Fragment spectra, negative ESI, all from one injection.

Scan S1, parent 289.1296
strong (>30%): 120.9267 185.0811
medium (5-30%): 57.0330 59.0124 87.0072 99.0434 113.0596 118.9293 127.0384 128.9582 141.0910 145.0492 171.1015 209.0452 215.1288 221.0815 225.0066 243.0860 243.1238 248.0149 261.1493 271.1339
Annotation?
Assigned ions: 209.0452 C10H9O5-, 185.0811 C9H13O4-. Tentative composition C13H21O7-. The spectrum may be mixed. RT 1.0 min. Collision energy 21.5.

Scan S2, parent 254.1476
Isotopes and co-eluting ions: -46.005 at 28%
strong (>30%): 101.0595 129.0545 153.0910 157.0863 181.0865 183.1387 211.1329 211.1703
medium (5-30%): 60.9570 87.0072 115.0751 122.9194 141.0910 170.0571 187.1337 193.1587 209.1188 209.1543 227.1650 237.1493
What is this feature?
Tentative composition C14H21O4-. The selected precursor is its M+1 isotope peak. RT 1.2 min. Collision energy 21.5.

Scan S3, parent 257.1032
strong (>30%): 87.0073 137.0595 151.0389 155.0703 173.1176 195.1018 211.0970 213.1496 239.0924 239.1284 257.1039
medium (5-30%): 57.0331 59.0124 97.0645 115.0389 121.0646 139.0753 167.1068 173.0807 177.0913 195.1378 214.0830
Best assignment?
Precursor loses H2O to 239.0924, CH2O2 to 211.0970. The ion is C12H17O6-. The spectrum may be mixed. RT 1.0 min. Collision energy 21.5.

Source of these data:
Organism: Solanum lycopersicum
Acquired on: Thermo Q Exactive Plus Orbitrap
Material: roots
Extract: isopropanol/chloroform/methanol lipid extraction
Strain: Moneymaker
Method: C30 reversed phase, negative mode
Treatment: control (no waterlogging)
Sample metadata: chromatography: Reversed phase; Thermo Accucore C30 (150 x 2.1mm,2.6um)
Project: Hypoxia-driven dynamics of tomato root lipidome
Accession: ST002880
